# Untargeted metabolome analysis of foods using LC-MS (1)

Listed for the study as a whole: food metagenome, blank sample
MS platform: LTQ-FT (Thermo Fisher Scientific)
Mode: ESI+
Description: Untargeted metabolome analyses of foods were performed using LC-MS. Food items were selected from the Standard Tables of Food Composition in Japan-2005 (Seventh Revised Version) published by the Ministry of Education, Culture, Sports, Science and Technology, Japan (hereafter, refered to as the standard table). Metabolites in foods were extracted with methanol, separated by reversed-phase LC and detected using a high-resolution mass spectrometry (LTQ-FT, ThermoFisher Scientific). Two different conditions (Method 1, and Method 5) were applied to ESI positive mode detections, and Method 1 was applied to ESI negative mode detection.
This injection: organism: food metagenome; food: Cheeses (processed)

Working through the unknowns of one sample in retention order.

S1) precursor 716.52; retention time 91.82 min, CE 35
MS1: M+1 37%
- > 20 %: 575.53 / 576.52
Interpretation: Best ion formula, uncertain: C39H75NO8P+.

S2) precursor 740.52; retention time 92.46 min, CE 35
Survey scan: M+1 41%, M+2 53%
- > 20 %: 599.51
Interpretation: Best ion formula, uncertain: C41H75NO8P+. Class: Glycerophospholipids.

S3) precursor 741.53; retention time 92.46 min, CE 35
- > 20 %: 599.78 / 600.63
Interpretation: Best ion formula, uncertain: C41H75NO8P+. The selected precursor is its M+1 isotope peak.

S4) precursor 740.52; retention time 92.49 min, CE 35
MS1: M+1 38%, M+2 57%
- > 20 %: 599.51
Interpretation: Best ion formula, uncertain: C41H75NO8P+. A better scan would help confirm this.

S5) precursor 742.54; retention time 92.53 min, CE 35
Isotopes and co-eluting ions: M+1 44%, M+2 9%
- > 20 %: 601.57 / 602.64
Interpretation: Best ion formula, uncertain: C41H77NO8P+. A better scan would help confirm this.

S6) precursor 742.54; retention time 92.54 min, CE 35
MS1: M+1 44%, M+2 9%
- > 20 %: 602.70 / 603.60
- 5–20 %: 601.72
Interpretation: Best ion formula, uncertain: C41H77NO8P+. Class: Glycerophospholipids. A better scan would help confirm this.

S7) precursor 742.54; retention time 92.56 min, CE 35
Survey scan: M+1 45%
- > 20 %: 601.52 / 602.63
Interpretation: Best ion formula, uncertain: C41H77NO8P+. A better scan would help confirm this.

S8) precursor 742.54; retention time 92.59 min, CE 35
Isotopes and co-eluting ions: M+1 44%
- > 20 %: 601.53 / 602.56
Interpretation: Best ion formula, uncertain: C41H77NO8P+.

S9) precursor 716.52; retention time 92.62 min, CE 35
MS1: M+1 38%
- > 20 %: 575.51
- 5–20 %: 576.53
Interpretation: C39H75NO8P+; most likely C39H74NO8P as [M+H]+. No structure assigned. Class: Glycerophospholipids. A better scan would help confirm this.

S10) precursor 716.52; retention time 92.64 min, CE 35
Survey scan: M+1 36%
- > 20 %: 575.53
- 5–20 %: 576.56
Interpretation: Ion formula C39H75NO8P+; adduct and structure open. A better scan would help confirm this.

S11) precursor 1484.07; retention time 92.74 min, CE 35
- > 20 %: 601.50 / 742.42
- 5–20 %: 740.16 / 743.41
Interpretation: Best ion formula, uncertain: C82H153N2O16P2+. This ion alone may not settle the call.

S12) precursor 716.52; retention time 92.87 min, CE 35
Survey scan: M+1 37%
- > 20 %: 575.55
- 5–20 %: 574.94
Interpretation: C39H75NO8P+; most likely C39H74NO8P as [M+H]+. No structure assigned. Class: Glycerophospholipids. A better scan would help confirm this.

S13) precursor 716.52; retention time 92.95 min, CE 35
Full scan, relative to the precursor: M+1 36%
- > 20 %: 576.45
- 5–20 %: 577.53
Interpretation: Best ion formula, uncertain: C39H75NO8P+. Class: Glycerophospholipids. A better scan would help confirm this.

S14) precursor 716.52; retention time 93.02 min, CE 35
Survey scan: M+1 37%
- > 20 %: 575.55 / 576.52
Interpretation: Best ion formula, uncertain: C39H75NO8P+.

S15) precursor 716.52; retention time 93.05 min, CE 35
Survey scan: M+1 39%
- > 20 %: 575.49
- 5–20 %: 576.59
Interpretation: Best ion formula, uncertain: C39H75NO8P+.
